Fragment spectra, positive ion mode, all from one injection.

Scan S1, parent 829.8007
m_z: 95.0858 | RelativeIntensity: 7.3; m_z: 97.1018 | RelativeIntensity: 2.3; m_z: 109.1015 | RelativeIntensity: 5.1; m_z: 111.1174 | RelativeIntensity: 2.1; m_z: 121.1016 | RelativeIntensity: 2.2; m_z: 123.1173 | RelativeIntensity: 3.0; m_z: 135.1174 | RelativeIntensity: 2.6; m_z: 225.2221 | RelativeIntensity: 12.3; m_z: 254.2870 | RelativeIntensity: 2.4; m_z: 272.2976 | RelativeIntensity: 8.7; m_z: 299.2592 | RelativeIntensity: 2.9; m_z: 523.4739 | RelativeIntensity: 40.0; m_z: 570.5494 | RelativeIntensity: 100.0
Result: Small ions: 109.1015 C8H13+, 95.0858 C7H11+. RT 1664 s.

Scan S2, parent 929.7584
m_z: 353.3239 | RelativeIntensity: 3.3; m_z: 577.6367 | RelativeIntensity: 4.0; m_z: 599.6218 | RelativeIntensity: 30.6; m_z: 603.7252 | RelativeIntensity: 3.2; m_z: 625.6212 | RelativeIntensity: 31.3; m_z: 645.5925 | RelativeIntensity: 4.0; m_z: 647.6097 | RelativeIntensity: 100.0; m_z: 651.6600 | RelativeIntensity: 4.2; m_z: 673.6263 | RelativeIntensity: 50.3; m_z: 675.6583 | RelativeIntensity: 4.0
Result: Ion formula probably C59H102NaO6+. RT 1663 s.
Peak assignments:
673.6263 = C46H82NaO+
647.6097 = C44H80NaO+

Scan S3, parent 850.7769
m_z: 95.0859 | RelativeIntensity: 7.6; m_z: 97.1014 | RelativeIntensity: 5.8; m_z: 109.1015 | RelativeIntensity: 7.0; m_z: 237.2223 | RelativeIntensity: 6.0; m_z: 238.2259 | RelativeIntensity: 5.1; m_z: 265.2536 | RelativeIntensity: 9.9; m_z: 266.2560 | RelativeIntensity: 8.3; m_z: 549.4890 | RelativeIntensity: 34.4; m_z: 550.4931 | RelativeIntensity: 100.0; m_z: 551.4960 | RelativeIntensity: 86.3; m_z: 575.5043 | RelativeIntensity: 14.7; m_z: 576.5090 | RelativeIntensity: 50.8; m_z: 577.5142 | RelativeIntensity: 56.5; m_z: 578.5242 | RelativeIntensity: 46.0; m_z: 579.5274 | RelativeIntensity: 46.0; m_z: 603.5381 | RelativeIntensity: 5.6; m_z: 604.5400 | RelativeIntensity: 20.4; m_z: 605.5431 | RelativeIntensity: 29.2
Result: Ion formula probably C53H102NO6+. What was isolated is the M+2 isotope of that ion. RT 1667 s.

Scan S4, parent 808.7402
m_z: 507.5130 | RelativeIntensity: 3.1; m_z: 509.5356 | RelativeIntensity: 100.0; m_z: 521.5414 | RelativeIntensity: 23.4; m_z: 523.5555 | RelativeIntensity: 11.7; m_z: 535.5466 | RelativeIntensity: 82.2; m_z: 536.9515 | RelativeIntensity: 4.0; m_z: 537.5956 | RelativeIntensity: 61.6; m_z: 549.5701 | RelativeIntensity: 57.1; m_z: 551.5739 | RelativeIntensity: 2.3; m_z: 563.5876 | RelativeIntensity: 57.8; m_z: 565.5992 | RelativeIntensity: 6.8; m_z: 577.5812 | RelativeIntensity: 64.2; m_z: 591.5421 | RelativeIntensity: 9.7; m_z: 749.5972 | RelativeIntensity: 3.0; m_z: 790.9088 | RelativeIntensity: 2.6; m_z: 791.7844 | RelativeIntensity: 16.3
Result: Ion formula probably C50H98NO6+. RT 1649 s.

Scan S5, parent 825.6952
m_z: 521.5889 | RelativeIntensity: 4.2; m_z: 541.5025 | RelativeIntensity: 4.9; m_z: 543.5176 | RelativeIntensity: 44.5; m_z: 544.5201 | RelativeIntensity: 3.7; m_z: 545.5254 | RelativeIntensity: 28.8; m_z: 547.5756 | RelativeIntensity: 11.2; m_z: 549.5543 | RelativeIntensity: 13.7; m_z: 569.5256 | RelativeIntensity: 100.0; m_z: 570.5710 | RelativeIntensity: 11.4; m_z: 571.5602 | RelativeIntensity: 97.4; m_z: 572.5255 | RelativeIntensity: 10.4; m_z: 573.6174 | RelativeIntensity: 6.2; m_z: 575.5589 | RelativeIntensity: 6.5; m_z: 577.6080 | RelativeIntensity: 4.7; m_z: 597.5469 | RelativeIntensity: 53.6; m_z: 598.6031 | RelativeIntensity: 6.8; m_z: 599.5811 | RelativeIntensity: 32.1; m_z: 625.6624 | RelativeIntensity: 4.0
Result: The ion is C51H94NaO6+. A better scan would help confirm this. RT 1648 s.

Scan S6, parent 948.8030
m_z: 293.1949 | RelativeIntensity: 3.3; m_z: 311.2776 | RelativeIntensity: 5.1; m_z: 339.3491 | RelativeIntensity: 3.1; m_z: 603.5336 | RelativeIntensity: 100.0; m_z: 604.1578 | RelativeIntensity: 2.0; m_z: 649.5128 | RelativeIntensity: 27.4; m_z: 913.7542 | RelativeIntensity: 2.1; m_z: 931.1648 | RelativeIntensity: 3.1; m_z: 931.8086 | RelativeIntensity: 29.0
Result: The ion is C61H106NO6+. RT 1651 s.

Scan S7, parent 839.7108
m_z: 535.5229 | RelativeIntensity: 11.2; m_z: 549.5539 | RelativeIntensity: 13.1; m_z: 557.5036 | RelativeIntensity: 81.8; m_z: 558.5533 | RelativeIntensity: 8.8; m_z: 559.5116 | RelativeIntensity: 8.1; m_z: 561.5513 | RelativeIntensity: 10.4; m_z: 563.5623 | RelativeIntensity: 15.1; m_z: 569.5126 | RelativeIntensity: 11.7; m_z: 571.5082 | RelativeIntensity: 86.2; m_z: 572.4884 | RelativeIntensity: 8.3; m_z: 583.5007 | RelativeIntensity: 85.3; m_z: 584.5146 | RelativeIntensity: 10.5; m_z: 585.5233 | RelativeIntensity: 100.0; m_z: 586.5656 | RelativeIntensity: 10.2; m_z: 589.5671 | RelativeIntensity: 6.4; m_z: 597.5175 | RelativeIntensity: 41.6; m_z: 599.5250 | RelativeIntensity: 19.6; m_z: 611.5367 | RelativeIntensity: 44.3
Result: Ion formula probably C52H96NaO6+. Another ion of the same compound would help confirm this. RT 1656 s.

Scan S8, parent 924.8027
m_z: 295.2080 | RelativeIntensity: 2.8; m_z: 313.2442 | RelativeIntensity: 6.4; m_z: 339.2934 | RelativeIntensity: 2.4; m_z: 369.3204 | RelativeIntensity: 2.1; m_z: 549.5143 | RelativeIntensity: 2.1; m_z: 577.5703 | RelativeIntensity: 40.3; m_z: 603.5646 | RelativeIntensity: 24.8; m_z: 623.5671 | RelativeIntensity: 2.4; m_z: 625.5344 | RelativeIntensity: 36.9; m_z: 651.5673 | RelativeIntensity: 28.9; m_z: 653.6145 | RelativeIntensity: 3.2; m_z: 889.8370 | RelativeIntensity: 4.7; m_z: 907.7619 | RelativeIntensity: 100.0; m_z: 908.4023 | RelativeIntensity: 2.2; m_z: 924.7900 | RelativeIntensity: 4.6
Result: Ion formula probably C59H106NO6+. A better scan would help confirm this. RT 1660 s.

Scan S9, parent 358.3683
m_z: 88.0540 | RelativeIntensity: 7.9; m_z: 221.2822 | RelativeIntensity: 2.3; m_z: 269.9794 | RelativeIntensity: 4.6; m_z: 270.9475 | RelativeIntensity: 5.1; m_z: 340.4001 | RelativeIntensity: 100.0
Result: Ion formula probably C22H48NO2+. RT 1655 s.

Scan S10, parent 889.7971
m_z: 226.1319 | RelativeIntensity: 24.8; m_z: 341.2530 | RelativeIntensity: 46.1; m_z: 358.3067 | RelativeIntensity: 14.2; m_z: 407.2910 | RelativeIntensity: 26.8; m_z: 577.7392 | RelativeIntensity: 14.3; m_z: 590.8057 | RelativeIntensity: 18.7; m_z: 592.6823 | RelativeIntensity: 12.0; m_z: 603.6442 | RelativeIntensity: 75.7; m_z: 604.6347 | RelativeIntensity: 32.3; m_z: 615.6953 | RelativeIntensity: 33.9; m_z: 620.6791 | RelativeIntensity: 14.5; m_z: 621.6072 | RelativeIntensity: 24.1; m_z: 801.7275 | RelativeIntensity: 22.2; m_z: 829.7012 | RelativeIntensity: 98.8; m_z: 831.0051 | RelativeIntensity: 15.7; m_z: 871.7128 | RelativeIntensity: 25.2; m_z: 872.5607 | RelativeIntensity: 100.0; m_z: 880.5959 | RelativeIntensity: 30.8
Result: Ion formula probably C55H105N2O6+. Another ion of the same compound would help confirm this. RT 1667 s.

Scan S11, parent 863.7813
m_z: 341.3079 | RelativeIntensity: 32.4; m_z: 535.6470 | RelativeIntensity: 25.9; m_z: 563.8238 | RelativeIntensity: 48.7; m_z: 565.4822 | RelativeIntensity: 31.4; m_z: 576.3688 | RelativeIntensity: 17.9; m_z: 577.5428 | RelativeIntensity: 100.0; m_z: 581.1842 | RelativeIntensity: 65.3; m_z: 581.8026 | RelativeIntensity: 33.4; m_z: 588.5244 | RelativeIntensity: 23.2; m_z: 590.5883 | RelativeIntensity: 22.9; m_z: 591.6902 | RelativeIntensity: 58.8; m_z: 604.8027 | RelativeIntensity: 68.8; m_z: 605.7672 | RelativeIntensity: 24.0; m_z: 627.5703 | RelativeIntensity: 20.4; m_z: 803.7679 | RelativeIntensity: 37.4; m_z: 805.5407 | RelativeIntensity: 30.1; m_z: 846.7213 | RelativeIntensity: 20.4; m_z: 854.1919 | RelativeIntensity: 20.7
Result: Ion formula probably C53H103N2O6+. Another ion of the same compound would help confirm this. RT 1668 s.

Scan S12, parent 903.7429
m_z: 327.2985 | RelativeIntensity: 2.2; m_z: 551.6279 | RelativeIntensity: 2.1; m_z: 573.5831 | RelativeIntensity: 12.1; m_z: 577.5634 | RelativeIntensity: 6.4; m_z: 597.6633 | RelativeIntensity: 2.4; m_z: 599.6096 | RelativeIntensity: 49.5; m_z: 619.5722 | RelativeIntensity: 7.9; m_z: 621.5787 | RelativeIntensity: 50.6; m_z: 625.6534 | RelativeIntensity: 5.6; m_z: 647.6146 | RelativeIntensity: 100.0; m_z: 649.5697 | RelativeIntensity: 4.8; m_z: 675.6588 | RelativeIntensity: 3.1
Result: The ion is C57H100NaO6+. A better scan would help confirm this. RT 1663 s.

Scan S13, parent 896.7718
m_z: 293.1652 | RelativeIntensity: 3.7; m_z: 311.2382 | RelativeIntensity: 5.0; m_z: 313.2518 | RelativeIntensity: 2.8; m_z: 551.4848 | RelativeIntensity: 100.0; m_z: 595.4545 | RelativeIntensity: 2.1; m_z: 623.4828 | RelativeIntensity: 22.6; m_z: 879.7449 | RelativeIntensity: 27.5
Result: Likely formula C57H98O6 ([M+NH4]+, ion C57H102NO6+). A better scan would help confirm this. RT 1652 s.
Peak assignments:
879.7449 = C57H99O6+ (loss of NH3)
551.4848 = C38H63O2+
311.2382 = C22H31O+

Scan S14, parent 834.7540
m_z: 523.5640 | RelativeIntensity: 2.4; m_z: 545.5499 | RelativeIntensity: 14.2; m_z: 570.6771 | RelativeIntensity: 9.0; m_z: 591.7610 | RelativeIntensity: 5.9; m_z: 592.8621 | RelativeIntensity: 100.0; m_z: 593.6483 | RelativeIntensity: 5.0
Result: Ion formula probably C52H100NO6+. A better scan would help confirm this. Much of the strong signal is not assigned to this ion. RT 1669 s.

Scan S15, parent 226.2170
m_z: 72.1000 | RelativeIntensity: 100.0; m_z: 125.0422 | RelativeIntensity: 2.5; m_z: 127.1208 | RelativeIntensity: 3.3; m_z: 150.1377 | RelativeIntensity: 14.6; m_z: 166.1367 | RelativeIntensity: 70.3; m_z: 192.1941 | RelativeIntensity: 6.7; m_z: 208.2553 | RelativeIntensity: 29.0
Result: Ion formula probably C14H28NO+. A better scan would help confirm this. Much of the strong signal is not assigned to this ion. RT 1661 s.

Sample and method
Source: Homo sapiens
Acquired on: LTQ Orbitrap Velos
Run details: strain: HEK293T; treatment: empty vector control (PLVX); material: cells; time: 48 h
Data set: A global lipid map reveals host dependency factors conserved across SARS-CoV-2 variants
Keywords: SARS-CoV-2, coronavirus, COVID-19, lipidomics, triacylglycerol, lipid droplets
